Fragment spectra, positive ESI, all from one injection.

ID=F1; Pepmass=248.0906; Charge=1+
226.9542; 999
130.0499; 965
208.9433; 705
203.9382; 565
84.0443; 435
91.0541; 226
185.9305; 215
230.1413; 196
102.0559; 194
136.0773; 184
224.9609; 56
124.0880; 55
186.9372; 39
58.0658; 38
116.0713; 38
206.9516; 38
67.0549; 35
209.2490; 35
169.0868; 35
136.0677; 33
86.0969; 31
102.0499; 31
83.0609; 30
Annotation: Best ion formula, uncertain: C13H14NO4+. Some main peaks are unassigned, so the spectrum may be mixed. RT = 1.5 min

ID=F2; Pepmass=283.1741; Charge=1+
89.0596; 999 (C4H9O2+)
91.0541; 571 (C7H7+)
133.0861; 471 (C6H13O3+)
83.0863; 262 (C6H11+)
259.0779; 221
57.0706; 220 (C4H9+)
69.0706; 206 (C5H9+)
121.1020; 188 (C9H13+)
81.0704; 188 (C6H9+)
109.1025; 178
130.0511; 109
135.1179; 104 (C10H15+)
71.0862; 102 (C5H11+)
247.2424; 91
97.1018; 81 (C7H13+)
67.0550; 78 (C5H7+)
95.0861; 77 (C7H11+)
147.0776; 71
252.9942; 66
55.0549; 66 (C4H7+)
152.0586; 65
203.0362; 56
167.9745; 51
177.1639; 51
85.1016; 46 (C6H13+)
69.0401; 45
107.0862; 42 (C8H11+)
Annotation: [M+H]+ of C12H26O7; best candidate, uncertain: Hexaethylene glycol, OCCOCCOCCOCCOCCOCCO. Confidence 0.58. RT = 1.5 min.
Ranked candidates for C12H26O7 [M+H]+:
Hexaethylene glycol, OCCOCCOCCOCCOCCOCCO 58%
none of these 42%

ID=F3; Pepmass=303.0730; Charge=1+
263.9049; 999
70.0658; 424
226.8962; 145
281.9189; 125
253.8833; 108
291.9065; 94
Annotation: Best ion formula, uncertain: C13H16KN2O4+. This ion alone may not settle the call. Some main peaks are unassigned, so the spectrum may be mixed. RT = 1.5 min

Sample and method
Sample origin: Homo sapiens
Acquired on: Q Exactive
Preparation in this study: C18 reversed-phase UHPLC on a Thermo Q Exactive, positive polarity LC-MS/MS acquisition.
Method: C18 RP-UHPLC, positive mode, Q Exactive
Material: blood plasma
Project: ONR HumanStudy
Keywords: Sleep
Repository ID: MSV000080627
